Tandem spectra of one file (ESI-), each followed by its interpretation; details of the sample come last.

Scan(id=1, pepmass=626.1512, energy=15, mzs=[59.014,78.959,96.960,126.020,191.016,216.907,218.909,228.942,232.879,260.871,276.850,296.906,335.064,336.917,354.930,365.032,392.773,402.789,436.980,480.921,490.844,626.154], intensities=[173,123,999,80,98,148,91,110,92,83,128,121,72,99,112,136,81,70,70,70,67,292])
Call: Formula: undetermined. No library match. Retention time: 0.8 min.

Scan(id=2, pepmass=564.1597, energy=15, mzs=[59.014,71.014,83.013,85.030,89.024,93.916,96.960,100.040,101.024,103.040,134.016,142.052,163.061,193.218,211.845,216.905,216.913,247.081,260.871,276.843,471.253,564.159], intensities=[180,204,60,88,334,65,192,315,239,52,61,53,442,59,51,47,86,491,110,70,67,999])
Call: Formula: undetermined. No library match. Retention time: 0.8 min.

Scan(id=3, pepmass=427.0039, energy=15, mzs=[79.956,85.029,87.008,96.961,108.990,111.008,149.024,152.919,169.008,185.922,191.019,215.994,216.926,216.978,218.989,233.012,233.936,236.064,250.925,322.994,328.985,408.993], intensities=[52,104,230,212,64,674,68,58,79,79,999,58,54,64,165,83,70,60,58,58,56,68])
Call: Ranked ion formulas (unconfirmed): C13H16ClN2O8S2- 0.16. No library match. Retention time: 1.1 min.

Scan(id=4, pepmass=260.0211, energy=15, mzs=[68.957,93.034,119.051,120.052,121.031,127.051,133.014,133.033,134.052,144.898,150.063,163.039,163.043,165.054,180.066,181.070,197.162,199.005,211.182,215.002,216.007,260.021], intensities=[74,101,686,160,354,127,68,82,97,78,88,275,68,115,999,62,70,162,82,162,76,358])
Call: Composition C9H10NO6S-; not identified further. This scan alone may not settle the call. Confidence 0.97. Retention time: 1.2 min.
Peaks:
93.034 = C6H5O-
119.051 = C8H7O-
133.014 = C4H5O5-
163.039 = C9H7O3- loss of H3NO3S
180.066 = C9H10NO3- loss of SO3
215.002 = C8H7O5S- loss of CH3NO
260.021 = precursor

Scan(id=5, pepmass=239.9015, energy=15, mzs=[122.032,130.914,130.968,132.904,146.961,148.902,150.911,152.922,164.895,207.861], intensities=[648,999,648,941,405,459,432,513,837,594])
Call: Likely inorganic or metal-containing ion. This scan alone may not settle the call. Confidence 0.78. Retention time: 0.1 min.

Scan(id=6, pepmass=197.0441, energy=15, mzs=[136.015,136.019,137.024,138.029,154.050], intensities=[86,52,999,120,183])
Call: Composition C9H9O5-; not identified further. This scan alone may not settle the call. Confidence 0.97. Retention time: 1.8 min.
Peaks:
137.024 = C7H5O3- loss of C2H4O2

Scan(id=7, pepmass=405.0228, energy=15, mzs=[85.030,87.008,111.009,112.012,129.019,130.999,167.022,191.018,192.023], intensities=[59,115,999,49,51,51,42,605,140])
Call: Formula: undetermined. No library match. Retention time: 1.0 min.

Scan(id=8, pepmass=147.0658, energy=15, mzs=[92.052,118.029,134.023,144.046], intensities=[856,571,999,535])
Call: Best ion formula, uncertain: C6H11O4-. Some main peaks are unassigned, so the spectrum may be mixed. Retention time: 1.8 min.

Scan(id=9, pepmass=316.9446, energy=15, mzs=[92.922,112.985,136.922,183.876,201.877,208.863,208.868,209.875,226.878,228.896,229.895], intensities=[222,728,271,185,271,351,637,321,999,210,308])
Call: Likely inorganic or metal-containing ion. This scan alone may not settle the call. Confidence 0.77. Retention time: 0.3 min.

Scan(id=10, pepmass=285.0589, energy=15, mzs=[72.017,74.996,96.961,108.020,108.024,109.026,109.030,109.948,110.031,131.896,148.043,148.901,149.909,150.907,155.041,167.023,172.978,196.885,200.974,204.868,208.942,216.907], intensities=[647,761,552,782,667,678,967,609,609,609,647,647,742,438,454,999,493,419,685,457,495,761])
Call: Best ion formula, uncertain: C12H13O8-. This scan alone may not settle the call. Some main peaks are unassigned, so the spectrum may be mixed. Retention time: 1.2 min.

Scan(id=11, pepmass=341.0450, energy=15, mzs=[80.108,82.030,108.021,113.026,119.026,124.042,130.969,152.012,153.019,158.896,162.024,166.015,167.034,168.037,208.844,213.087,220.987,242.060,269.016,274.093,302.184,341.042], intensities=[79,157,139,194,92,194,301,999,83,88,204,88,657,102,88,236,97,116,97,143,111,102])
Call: Best ion formula, uncertain: C13H13N2O7S-. This ion alone may not settle the call. Confidence 0.76. Retention time: 1.6 min.
Peaks:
82.030 = C4H4NO-
124.042 = C6H6NO2-
153.019 = C7H5O4-
162.024 = C5H8NO3S-
166.015 = C7H4NO4-
167.034 = C8H7O4-
220.987 = C5H5N2O6S-
341.042 = precursor

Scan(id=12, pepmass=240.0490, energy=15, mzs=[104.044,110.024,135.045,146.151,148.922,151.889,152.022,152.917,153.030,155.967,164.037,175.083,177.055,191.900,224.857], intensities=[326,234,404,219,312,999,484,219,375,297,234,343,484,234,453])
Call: Composition C10H10NO6-; not identified further. This scan alone may not settle the call. Some main peaks are unassigned, so the spectrum may be mixed. Retention time: 1.2 min.

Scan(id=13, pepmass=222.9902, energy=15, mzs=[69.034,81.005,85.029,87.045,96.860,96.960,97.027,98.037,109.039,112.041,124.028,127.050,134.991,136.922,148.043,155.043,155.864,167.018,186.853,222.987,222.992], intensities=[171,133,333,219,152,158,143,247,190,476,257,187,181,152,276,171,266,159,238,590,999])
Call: Best ion formula, uncertain: C6H7O7S-. This scan alone may not settle the call. Some main peaks are unassigned, so the spectrum may be mixed. Retention time: 1.3 min.

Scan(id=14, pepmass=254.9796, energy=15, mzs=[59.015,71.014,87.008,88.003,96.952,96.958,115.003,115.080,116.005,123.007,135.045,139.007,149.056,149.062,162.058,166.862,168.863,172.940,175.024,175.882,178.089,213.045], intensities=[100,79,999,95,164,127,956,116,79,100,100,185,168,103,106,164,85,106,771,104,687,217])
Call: C6H7O9S-; most likely C6H8O9S as [M-H]-. No structure assigned. This scan alone may not settle the call. Confidence 0.70. Retention time: 0.9 min.
Candidates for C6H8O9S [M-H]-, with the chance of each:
ascorbic acid 2-sulfate, O=C1OC(C(O)CO)C(O)=C1OS(=O)(=O)O: 21%
not listed: 79%
Peaks:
59.015 = C2H3O2-
71.014 = C3H3O2-
87.008 = C3H3O3-
115.003 = C4H3O4-
139.007 = C3H7O4S-
172.940 = CHO8S- loss of C5H6O
175.024 = C6H7O6- loss of SO3

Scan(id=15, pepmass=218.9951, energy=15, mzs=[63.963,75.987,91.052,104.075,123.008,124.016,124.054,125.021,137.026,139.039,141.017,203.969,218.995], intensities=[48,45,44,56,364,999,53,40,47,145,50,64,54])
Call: C7H7O6S-; most likely C7H8O6S as [M-H]-. No structure assigned. This scan alone may not settle the call. Confidence 0.93. Retention time: 1.8 min.
Peaks:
137.026 = C7H5O3- loss of H2O3S
139.039 = C7H7O3- loss of SO3
218.995 = precursor

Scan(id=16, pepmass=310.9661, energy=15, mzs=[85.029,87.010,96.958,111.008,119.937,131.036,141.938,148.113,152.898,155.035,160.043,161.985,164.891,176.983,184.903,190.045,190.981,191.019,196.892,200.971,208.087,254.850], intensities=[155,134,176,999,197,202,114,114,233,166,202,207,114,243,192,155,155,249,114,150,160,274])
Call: Formula: undetermined. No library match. Retention time: 1.2 min.

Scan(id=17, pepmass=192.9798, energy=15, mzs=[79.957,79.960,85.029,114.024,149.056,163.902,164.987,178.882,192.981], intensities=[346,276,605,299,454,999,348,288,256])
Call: Composition C5H5O6S-; not identified further. This scan alone may not settle the call. Some main peaks are unassigned, so the spectrum may be mixed. Retention time: 1.3 min.

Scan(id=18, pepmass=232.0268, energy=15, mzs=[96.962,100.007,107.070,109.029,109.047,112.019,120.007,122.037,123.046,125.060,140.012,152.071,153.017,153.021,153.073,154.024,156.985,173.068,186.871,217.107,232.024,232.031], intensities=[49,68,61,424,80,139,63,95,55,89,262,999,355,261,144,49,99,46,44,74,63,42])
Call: Best ion formula, uncertain: C8H10NO5S-. This scan alone may not settle the call. Confidence 0.84. Retention time: 1.5 min.
Candidates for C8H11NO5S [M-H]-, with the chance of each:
dopamine 4-O-sulfate, NCCc1ccc(OS(=O)(=O)O)c(O)c1: 9%
[3-(2-amino-1-hydroxyethyl)phenyl] hydrogen sulfate, NCC(O)c1cccc(OS(=O)(=O)O)c1: 6%
dopamine 3-O-sulfate, NCCc1ccc(O)c(OS(=O)(=O)O)c1: 5%
not listed: 80%
Peaks:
96.962 = HO4S-
109.029 = C6H5O2-
123.046 = C7H7O2-
125.060 = C7H9O2-
152.071 = C8H10NO2- loss of SO3
232.031 = precursor

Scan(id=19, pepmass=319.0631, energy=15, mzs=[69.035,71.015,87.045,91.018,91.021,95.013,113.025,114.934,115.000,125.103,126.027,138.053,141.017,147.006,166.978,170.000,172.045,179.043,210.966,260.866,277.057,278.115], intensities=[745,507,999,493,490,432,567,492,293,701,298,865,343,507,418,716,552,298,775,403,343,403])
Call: Formula: undetermined. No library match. Retention time: 1.6 min.

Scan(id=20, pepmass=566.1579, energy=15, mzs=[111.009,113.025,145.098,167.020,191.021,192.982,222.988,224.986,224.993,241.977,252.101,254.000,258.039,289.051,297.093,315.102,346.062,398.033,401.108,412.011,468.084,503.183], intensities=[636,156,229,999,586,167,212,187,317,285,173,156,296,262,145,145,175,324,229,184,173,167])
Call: Formula: undetermined. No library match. Retention time: 0.8 min.

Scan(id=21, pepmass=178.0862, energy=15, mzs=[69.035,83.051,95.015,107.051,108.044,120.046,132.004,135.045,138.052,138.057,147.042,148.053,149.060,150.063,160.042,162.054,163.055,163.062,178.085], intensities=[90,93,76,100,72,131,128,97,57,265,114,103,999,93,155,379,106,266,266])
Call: Tentatively Salsolinol, CC1NCCc2cc(O)c(O)cc21 or a related isomer (C10H13NO2, [M-H]-). Confidence 0.61. Retention time: 1.3 min.
Candidates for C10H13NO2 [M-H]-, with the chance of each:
Salsolinol, CC1NCCc2cc(O)c(O)cc21: 44%
not listed: 56%
Peaks:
69.035 = C4H5O-
83.051 = C5H7O- loss of C5H5NO
95.015 = C5H3O2- loss of C5H9N
107.051 = C7H7O- loss of C3H5NO
108.044 = C6H6NO- loss of C4H6O
120.046 = C7H6NO- loss of C3H6O
135.045 = C8H7O2- loss of C2H5N
138.057 = C7H8NO2- loss of C3H4
149.060 = C9H9O2- loss of CH3N

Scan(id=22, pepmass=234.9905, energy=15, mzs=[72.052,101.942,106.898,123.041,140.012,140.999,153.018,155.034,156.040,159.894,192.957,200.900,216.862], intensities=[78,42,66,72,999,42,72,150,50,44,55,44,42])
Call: C7H7O7S-; most likely C7H8O7S as [M-H]-. No structure assigned. This scan alone may not settle the call. Confidence 0.77. Retention time: 1.7 min.

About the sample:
Mass spectrometer: Waters SYNAPT G2-S
